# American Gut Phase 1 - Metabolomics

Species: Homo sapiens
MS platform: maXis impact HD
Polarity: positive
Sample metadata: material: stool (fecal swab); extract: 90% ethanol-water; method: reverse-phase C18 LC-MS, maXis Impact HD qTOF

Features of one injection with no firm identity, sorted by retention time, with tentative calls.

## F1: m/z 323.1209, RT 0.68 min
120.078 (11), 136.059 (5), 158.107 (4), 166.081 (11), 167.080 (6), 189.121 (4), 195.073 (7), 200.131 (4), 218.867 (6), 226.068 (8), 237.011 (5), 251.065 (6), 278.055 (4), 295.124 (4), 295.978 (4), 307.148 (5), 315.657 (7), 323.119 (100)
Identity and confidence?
Tentative composition C13H20N2NaO6+. This ion alone may not settle the call.

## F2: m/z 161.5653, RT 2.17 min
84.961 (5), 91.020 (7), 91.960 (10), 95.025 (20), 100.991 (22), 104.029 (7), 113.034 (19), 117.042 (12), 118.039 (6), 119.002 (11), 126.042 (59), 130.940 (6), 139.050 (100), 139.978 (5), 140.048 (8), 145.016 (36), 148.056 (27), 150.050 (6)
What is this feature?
Unassigned.

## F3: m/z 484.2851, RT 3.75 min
80.053 (18), 87.043 (12, C4H7O2+), 89.057 (100), 102.066 (19, C3H8N3O+), 124.079 (18), 133.084 (78), 144.075 (23), 146.093 (26, C5H12N3O2+ from *COCCOCCN=[N+]=[N-]), 155.098 (27), 166.087 (23), 177.110 (50), 188.102 (11, C7H14N3O3+ from *COCCOCCOCCN=[N+]=[N-]), 199.123 (9, C13H15N2+), 210.112 (11, C11H16NO3+), 215.129 (11, C11H19O4+), 221.138 (12, C10H21O5+ from *CCOCCOCCOCCOCCO), 481.258 (7), 482.266 (14)
What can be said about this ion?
Likely [N-]=[N+]=NCCOCCOCCOCCOCCOCCOCCOCCOCCOCCO (C20H41N3O10, [M+H]+). Confidence 0.74.
Possible structures for C20H41N3O10 [M+H]+ (probability): [N-]=[N+]=NCCOCCOCCOCCOCCOCCOCCOCCOCCOCCO: 0.74 | not listed: 0.26

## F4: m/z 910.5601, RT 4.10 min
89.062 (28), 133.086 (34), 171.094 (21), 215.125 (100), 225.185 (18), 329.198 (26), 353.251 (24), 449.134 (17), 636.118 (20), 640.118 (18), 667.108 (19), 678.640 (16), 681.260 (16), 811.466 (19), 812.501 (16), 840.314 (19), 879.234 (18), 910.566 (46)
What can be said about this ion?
Fragments with one fitting formula: 133.086 C6H13O3+.

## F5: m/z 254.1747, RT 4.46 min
96.081 (5, C6H10N+ (C8H14O3 lost)), 109.099 (7), 118.059 (5), 124.076 (24, C7H10NO+ (C7H14O2 lost)), 135.080 (10, C9H11O+ (C5H13NO2 lost)), 138.094 (6), 153.960 (6), 162.130 (4), 180.179 (4), 191.142 (4, C13H19O+ (CH5NO2 lost)), 193.159 (5, C13H21O+ (CH3NO2 lost)), 195.136 (15), 196.141 (15), 199.098 (9), 208.168 (46, C13H22NO+ (CH2O2 lost)), 209.176 (4), 250.106 (8), 254.173 (100, C14H24NO3+ (precursor))
What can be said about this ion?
Ion C14H24NO3+, likely [M+H]+ of C14H23NO3; structure open. Confidence 0.84.

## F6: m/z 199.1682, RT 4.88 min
81.068 (9), 83.083 (27), 93.069 (7, C7H9+ (C5H14O2 lost)), 95.083 (21), 97.062 (18), 97.099 (18), 107.085 (9, C8H11+ (C4H12O2 lost)), 111.079 (10), 111.111 (7), 115.073 (7), 121.101 (14, C9H13+ (C3H10O2 lost)), 125.093 (7), 139.109 (11), 143.105 (8), 163.148 (100, C12H19+ (2 H2O lost)), 181.158 (70, C12H21O+ (H2O lost)), 182.164 (8), 199.169 (15, C12H23O2+ (precursor))
Identity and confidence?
Ion formula C12H23O2+; adduct and structure open. A better scan would help confirm this. Confidence 0.98.

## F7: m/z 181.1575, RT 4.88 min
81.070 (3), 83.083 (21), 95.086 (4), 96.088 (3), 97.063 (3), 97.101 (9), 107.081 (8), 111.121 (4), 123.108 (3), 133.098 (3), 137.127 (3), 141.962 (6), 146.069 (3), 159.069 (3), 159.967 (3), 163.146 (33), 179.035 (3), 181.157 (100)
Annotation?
Mass differences fit H2O to 163.146. Fragments with one fitting formula: 97.101 C7H13+, 95.086 C7H11+, 81.070 C6H9+.

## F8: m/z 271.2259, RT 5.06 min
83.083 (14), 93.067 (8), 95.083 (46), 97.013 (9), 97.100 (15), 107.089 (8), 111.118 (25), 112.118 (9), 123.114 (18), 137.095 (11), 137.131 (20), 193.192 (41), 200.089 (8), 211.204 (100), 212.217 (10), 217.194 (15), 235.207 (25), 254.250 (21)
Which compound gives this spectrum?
Mass differences fit 3 H2O to 217.194, C2H4O2 to 211.204.

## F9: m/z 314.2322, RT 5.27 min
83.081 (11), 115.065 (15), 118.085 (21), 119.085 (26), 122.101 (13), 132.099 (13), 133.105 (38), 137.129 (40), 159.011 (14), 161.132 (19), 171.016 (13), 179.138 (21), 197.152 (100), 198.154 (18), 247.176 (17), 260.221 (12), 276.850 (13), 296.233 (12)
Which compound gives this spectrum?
Tentative composition C17H32NO4+.

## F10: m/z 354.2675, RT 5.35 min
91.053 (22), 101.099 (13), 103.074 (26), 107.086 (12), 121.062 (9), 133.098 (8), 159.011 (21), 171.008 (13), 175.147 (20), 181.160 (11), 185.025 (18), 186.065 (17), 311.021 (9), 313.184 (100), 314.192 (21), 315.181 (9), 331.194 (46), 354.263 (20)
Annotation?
Fragments with one fitting formula: 107.086 C8H11+.

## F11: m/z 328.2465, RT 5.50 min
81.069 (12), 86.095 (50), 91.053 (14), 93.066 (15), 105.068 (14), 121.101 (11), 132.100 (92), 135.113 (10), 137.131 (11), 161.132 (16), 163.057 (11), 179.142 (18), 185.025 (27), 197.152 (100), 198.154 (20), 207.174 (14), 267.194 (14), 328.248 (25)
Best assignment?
Fragments with one fitting formula: 121.101 C9H13+, 81.069 C6H9+.

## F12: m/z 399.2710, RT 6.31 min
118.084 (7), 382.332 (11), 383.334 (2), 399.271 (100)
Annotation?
Ion formula C20H40NaO6+; adduct and structure open. This ion alone may not settle the call.

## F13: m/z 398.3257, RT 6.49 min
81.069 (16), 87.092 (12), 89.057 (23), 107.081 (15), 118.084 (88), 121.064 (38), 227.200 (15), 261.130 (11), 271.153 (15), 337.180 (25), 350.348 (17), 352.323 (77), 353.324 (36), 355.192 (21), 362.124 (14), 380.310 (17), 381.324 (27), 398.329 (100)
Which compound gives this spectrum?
Fragments with one fitting formula: 107.081 C3H11N2O2+, 87.092 C4H11N2+.

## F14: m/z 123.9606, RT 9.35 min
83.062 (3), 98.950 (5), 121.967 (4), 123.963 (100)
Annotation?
Likely inorganic or metal-containing ion. Confidence 0.80.

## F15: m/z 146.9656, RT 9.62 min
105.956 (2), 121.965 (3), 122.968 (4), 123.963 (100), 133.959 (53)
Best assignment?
Likely inorganic or metal-containing ion. Confidence 0.80.
